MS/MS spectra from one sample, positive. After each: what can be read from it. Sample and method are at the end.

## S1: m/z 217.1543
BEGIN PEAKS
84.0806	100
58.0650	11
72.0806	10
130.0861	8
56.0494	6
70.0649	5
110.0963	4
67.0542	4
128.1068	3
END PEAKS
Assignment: Tentatively N2-acetyl,N6,N6-dimethyllysine, CC(=O)NC(CCCCN(C)C)C(=O)O (C10H20N2O3, [M+H]+). Likely class: Carboxylic acids and derivatives. The spectrum may be mixed. tR 14.4 min. CE 50.
Fragment ions: 56.0494: C3H6N+ loss of C7H15NO3; 58.0650: C3H8N+ loss of C7H13NO3; 70.0649: C4H8N+ loss of C6H13NO3; 72.0806: C4H10N+ loss of C6H11NO3; 84.0806: C5H10N+ loss of C5H11NO3; 130.0861: C6H12NO2+ loss of C4H9NO
Chance of each structure for C10H20N2O3 [M+H]+: N2-acetyl,N6,N6-dimethyllysine, CC(=O)NC(CCCCN(C)C)C(=O)O (66%); not listed (34%)

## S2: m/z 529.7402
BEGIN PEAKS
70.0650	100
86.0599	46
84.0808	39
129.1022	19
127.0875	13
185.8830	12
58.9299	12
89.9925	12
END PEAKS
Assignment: Small ions: 129.1022 C6H13N2O+, 86.0599 C4H8NO+, 84.0808 C5H10N+, 70.0650 C4H8N+. tR 14.3 min. CE 50.

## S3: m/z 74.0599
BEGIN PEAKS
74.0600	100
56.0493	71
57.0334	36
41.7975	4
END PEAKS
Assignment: Composition C3H8NO+; not identified further. Possibly formed in the source. tR 14.3 min. CE 50.
Fragment ions: 56.0493: C3H6N+ loss of H2O; 57.0334: C3H5O+ loss of NH3; 74.0600: C3H8NO+ (precursor)

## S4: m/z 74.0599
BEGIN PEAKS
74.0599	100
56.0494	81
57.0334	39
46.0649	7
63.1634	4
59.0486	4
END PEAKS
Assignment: Composition C3H8NO+; not identified further. Possibly formed in the source. tR 14.3 min. CE 50.
Fragment ions: 46.0649: C2H8N+ loss of CO; 56.0494: C3H6N+ loss of H2O; 57.0334: C3H5O+ loss of NH3; 74.0599: C3H8NO+ (precursor)

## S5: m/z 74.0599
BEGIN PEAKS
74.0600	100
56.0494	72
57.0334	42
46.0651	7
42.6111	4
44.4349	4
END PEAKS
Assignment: Composition C3H8NO+; not identified further. Possibly formed in the source. tR 14.4 min. CE 50.
Fragment ions: 46.0651: C2H8N+ loss of CO; 56.0494: C3H6N+ loss of H2O; 57.0334: C3H5O+ loss of NH3; 74.0600: C3H8NO+ (precursor)

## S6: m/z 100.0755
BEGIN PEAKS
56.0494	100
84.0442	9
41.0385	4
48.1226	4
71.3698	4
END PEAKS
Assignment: Composition C5H10NO+; not identified further. tR 14.5 min. CE 50.
Fragment ions: 41.0385: C3H5+ loss of C2H5NO; 56.0494: C3H6N+ loss of C2H4O; 84.0442: C4H6NO+ loss of CH4

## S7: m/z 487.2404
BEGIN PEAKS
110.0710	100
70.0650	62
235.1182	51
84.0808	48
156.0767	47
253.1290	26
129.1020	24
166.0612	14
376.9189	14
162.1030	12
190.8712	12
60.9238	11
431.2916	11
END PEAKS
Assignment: Ion C22H31N8O5+, likely [M+H]+ of C22H30N8O5; structure open. tR 14.3 min. CE 50.
Fragment ions: 70.0650: C4H8N+; 84.0808: C5H10N+; 110.0710: C5H8N3+; 129.1020: C6H13N2O+; 156.0767: C6H10N3O2+; 162.1030: C9H12N3+; 166.0612: C7H8N3O2+; 235.1182: C11H15N4O2+; 253.1290: C11H17N4O3+
Chance of each structure for C22H30N8O5 [M+H]+: O=C(O)C(Cc1cnc[nH]1)NC(=O)C1CCCN1C(=O)C(Cc1cnc[nH]1)NC(=O)C1CCCN1 (in silico) (14%); NC(Cc1cnc[nH]1)C(=O)N1CCCC1C(=O)N1CCCC1C(=O)NC(Cc1cnc[nH]1)C(=O)O (in silico) (4%); not listed (82%)

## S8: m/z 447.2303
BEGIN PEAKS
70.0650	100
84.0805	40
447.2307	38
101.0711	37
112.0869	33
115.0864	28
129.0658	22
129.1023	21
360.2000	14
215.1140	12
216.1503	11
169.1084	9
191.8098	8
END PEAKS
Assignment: Ion C16H31N8O7+, likely [M+H]+ of C16H30N8O7; structure open. Likely class: Polypeptides. tR 14.4 min. CE 50.
Fragment ions: 70.0650: C4H8N+; 84.0805: C5H10N+; 101.0711: C4H9N2O+; 112.0869: C5H10N3+; 115.0864: C5H11N2O+; 129.0658: C5H9N2O2+; 129.1023: C6H13N2O+; 169.1084: C7H13N4O+; 215.1140: C8H15N4O3+; 447.2307: C16H31N8O7+ (precursor)

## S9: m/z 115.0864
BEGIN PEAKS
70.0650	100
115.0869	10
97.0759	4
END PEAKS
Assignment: Composition C5H11N2O+; not identified further. Likely class: Carboxylic acids and derivatives. tR 14.3 min. CE 50.
Fragment ions: 70.0650: C4H8N+ loss of CH3NO; 97.0759: C5H9N2+ loss of H2O; 115.0869: C5H11N2O+ (precursor)
Chance of each structure: 3-aminopiperidin-2-one, NC1CCCNC1=O as [M+H]+ (27%); Ornithine, NCCCC(N)C(=O)O as [M+H-H2O]+ (27%); prolinamide, NC(=O)C1CCCN1 as [M+H]+ (7%); not listed (39%)

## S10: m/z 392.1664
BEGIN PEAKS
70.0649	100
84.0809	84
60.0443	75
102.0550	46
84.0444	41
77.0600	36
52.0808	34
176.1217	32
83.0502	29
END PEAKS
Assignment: Tentative composition C15H26N3O9+. tR 14.4 min. CE 50.
Fragment ions: 60.0443: C2H6NO+; 70.0649: C4H8N+; 77.0600: C3H9O2+; 84.0444: C4H6NO+; 84.0809: C5H10N+; 102.0550: C4H8NO2+

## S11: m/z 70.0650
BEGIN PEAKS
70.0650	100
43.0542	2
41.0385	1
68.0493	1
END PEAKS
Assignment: Composition C4H8N+; not identified further. Possibly formed in the source. tR 14.4 min. CE 50.
Fragment ions: 41.0385: C3H5+ loss of CH3N; 43.0542: C3H7+ loss of HCN; 70.0650: C4H8N+ (precursor)

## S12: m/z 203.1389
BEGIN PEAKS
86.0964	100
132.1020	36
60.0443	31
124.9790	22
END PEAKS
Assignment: Ion C9H19N2O3+, likely [M+H]+ of C9H18N2O3; structure open. Likely class: Carboxylic acids and derivatives. tR 14.5 min. CE 50.
Fragment ions: 60.0443: C2H6NO+ loss of C7H13NO2; 86.0964: C5H12N+ loss of C4H7NO3; 132.1020: C6H14NO2+ loss of C3H5NO
Chance of each structure for C9H18N2O3 [M+H]+: Ala-Ile, CCC(C)C(NC(=O)C(C)N)C(=O)O (30%); Ala-Leu, CC(C)CC(NC(=O)C(C)N)C(=O)O (10%); not listed (60%)

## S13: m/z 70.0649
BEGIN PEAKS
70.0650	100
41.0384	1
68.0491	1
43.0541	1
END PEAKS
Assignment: Composition C4H8N+; not identified further. Possibly formed in the source. tR 14.3 min. CE 50.
Fragment ions: 41.0384: C3H5+ loss of CH3N; 43.0541: C3H7+ loss of HCN; 70.0650: C4H8N+ (precursor)

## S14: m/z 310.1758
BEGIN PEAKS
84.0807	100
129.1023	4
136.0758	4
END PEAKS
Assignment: Tentatively H-Lys-Tyr-OH, NCCCCC(N)C(=O)NC(Cc1ccc(O)cc1)C(=O)O or a related isomer (C15H23N3O4, [M+H]+). Likely class: Carboxylic acids and derivatives. tR 14.4 min. CE 50.
Fragment ions: 84.0807: C5H10N+; 129.1023: C6H13N2O+ loss of C9H11NO3; 136.0758: C8H10NO+ loss of C7H14N2O3
Chance of each structure for C15H23N3O4 [M+H]+: H-Lys-Tyr-OH, NCCCCC(N)C(=O)NC(Cc1ccc(O)cc1)C(=O)O (29%); tyrosyllysine, NCCCCC(NC(=O)C(N)Cc1ccc(O)cc1)C(=O)O (7%); not listed (64%)

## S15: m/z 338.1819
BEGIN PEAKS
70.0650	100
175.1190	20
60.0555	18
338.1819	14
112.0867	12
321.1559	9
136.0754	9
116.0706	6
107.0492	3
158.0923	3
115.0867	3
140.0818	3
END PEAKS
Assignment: Tentatively Arginyltyrosine, N=C(N)NCCCC(N)C(=O)NC(Cc1ccc(O)cc1)C(=O)O or a related isomer (C15H23N5O4, [M+H]+). Likely class: Carboxylic acids and derivatives. tR 14.4 min. CE 50.
Fragment ions: 70.0650: C4H8N+; 112.0867: C5H10N3+; 116.0706: C5H10NO2+; 136.0754: C8H10NO+; 175.1190: C6H15N4O2+ loss of C9H9NO2; 321.1559: C15H21N4O4+ loss of NH3; 338.1819: C15H24N5O4+ (precursor)
Chance of each structure for C15H23N5O4 [M+H]+: Arginyltyrosine, N=C(N)NCCCC(N)C(=O)NC(Cc1ccc(O)cc1)C(=O)O (13%); Kyotorphin, N=C(N)NCCCC(NC(=O)C(N)Cc1ccc(O)cc1)C(=O)O (10%); not listed (77%)

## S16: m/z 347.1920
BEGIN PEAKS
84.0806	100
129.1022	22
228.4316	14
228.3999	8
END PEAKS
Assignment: Tentative composition C14H27N4O6+. tR 14.3 min. CE 50.
Fragment ions: 84.0806: C5H10N+; 129.1022: C6H13N2O+
Chance of each structure for C14H26N4O6 [M+H]+: Lys-Glu-Ala, CC(NC(=O)C(CCC(=O)O)NC(=O)C(N)CCCCN)C(=O)O (11%); Lys-Ala-Glu, CC(NC(=O)C(N)CCCCN)C(=O)NC(CCC(=O)O)C(=O)O (4%); not listed (85%)

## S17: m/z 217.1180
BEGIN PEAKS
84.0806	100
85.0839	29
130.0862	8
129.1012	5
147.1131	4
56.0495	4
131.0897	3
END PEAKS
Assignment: Ion C9H17N2O4+, likely [M+H]+ of C9H16N2O4; structure open. Likely class: Carboxylic acids and derivatives. tR 14.3 min. CE 50.
Fragment ions: 56.0495: C3H6N+ loss of C6H11NO4; 84.0806: C5H10N+ loss of C4H7NO4; 129.1012: C6H13N2O+ loss of C3H4O3; 130.0862: C6H12NO2+ loss of C3H5NO2; 147.1131: C6H15N2O2+ loss of C3H2O2

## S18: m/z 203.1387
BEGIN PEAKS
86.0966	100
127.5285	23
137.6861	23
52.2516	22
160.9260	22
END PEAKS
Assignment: Ion C9H19N2O3+, likely [M+H]+ of C9H18N2O3; structure open. Likely class: Carboxylic acids and derivatives. A better scan would help confirm this. tR 14.4 min. CE 50.
Fragment ions: 86.0966: C5H12N+ loss of C4H7NO3
Chance of each structure for C9H18N2O3 [M+H]+: Ala-Ile, CCC(C)C(NC(=O)C(C)N)C(=O)O (22%); Ala-Leu, CC(C)CC(NC(=O)C(C)N)C(=O)O (4%); not listed (74%)

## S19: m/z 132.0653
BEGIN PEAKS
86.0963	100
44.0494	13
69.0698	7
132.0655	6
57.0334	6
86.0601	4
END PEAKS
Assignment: Composition C5H10NO3+; not identified further. Much of the strong signal is not assigned to this ion. The spectrum may be mixed. tR 14.3 min. CE 50.

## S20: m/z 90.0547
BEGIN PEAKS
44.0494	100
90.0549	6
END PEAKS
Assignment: Tentatively Alanine, CC(N)C(=O)O (C3H7NO2, [M+H]+). Likely class: Carboxylic acids and derivatives. tR 14.3 min. CE 50.
Fragment ions: 44.0494: C2H6N+ loss of CH2O2; 90.0549: C3H8NO2+ (precursor)
Chance of each structure for C3H7NO2 [M+H]+: Alanine, CC(N)C(=O)O (51%); Sarcosine, CNCC(=O)O (13%); not listed (36%)

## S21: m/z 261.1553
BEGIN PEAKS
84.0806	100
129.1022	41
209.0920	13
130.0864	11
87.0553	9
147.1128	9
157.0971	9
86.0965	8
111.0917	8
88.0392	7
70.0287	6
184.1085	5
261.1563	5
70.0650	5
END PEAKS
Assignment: Tentatively Asparaginyl-Lysine, NCCCCC(NC(=O)C(N)CC(N)=O)C(=O)O or a related isomer (C10H20N4O4, [M+H]+). Likely class: Carboxylic acids and derivatives. tR 14.3 min. CE 50.
Fragment ions: 70.0287: C3H4NO+ loss of C7H17N3O3; 70.0650: C4H8N+ loss of C6H13N3O4; 84.0806: C5H10N+ loss of C5H11N3O4; 86.0965: C5H12N+ loss of C5H9N3O4; 87.0553: C3H7N2O+ loss of C7H14N2O3; 88.0392: C3H6NO2+ loss of C7H15N3O2; 111.0917: C6H11N2+ loss of C4H10N2O4; 129.1022: C6H13N2O+ loss of C4H8N2O3; 130.0864: C6H12NO2+ loss of C4H9N3O2; 147.1128: C6H15N2O2+ loss of C4H6N2O2; 157.0971: C7H13N2O2+ loss of C3H8N2O2; 184.1085: C8H14N3O2+ loss of C2H7NO2; 261.1563: C10H21N4O4+ (precursor)
Chance of each structure for C10H20N4O4 [M+H]+: Asparaginyl-Lysine, NCCCCC(NC(=O)C(N)CC(N)=O)C(=O)O (66%); not listed (34%)

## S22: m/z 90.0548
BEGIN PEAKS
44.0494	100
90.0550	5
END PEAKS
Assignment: Ion C3H8NO2+, likely [M+H]+ of C3H7NO2; structure open. tR 14.4 min. CE 50.
Fragment ions: 44.0494: C2H6N+ loss of CH2O2; 90.0550: C3H8NO2+ (precursor)
Chance of each structure for C3H7NO2 [M+H]+: Sarcosine, CNCC(=O)O (37%); not listed (63%)

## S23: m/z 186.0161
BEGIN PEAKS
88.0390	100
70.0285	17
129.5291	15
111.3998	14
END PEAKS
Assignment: [M+H]+ of C3H8NO6P, probably O-phosphoserine, NC(COP(=O)(O)O)C(=O)O. tR 14.5 min. CE 50.
Fragment ions: 70.0285: C3H4NO+ loss of H5O5P; 88.0390: C3H6NO2+ loss of H3PO4
Chance of each structure for C3H8NO6P [M+H]+: O-phosphoserine, NC(COP(=O)(O)O)C(=O)O (89%); not listed (11%)

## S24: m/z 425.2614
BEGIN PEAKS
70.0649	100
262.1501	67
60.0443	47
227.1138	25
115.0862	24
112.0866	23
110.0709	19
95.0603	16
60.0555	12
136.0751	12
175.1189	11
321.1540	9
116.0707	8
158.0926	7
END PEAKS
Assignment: Tentative composition C18H33N8O4+. This spectrum alone may not be enough to confirm it. The spectrum may be mixed. tR 14.3 min. CE 50.
Fragment ions: 60.0443: C2H6NO+; 70.0649: C4H8N+; 95.0603: C5H7N2+; 110.0709: C5H8N3+; 112.0866: C5H10N3+; 115.0862: C5H11N2O+; 116.0707: C5H10NO2+; 136.0751: C8H10NO+; 158.0926: C6H12N3O2+; 175.1189: C6H15N4O2+; 227.1138: C9H15N4O3+ loss of C9H18N4O; 262.1501: C9H20N5O4+ loss of C9H13N3
Chance of each structure for C18H32N8O4 [M+H]+: CC(C)CC(NC(=O)C(N)Cc1cnc[nH]1)C(=O)NC(CCCN=C(N)N)C(=O)O (10%); histidylisoleucylarginine, CCC(C)C(NC(=O)C(N)Cc1cnc[nH]1)C(=O)NC(CCCN=C(N)N)C(=O)O (7%); not listed (83%)

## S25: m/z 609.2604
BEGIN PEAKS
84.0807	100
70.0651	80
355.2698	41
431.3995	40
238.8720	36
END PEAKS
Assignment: Tentative composition C24H41N4O14+. tR 14.3 min. CE 50.
Fragment ions: 70.0651: C4H8N+; 84.0807: C5H10N+; 355.2698: C18H35N4O3+

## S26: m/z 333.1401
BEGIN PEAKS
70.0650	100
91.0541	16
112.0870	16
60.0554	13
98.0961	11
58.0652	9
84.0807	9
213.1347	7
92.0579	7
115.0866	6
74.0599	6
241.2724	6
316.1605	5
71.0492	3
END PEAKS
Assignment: Ranked ion formulas (unconfirmed): C12H21N4O7+ (score 0.85, explains 89%). The first would be C12H20N4O7 as [M+H]+. If C12H21N4O7+: fragments: 213.1347 C9H17N4O2+, 115.0866 C5H11N2O+, 112.0870 C5H10N3+, 98.0961 C6H12N+, 91.0541 C7H7+, 84.0807 C5H10N+, 74.0599 C3H8NO+, 70.0650 C4H8N+, 58.0652 C3H8N+. The spectrum may be mixed. tR 14.3 min. CE 50.

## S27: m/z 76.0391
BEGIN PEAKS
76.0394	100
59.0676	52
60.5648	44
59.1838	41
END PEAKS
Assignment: Tentative composition C2H6NO2+. A better scan would help confirm this. tR 14.3 min. CE 50.

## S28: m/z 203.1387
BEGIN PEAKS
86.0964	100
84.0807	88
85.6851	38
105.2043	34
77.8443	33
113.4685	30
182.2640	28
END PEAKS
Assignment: Composition C9H19N2O3+; not identified further. A better scan would help confirm this. tR 14.3 min. CE 50.
Fragment ions: 84.0807: C5H10N+ loss of C4H9NO3; 86.0964: C5H12N+ loss of C4H7NO3

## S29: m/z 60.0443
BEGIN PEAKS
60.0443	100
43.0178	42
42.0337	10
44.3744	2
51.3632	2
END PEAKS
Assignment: Tentatively Acetamide, CC(N)=O or a related isomer (C2H5NO, [M+H]+). Likely class: Carboximidic acids and derivatives. The spectrum may be mixed. tR 14.5 min. CE 50.
Fragment ions: 42.0337: C2H4N+ loss of H2O; 43.0178: C2H3O+ loss of NH3; 60.0443: C2H6NO+ (precursor)
Chance of each structure for C2H5NO [M+H]+: Acetamide, CC(N)=O (48%); not listed (52%)

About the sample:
Instrument: Thermo Orbitrap Exploris 240
Run type: pooled QC
This injection: material: Bacterial cells
Project: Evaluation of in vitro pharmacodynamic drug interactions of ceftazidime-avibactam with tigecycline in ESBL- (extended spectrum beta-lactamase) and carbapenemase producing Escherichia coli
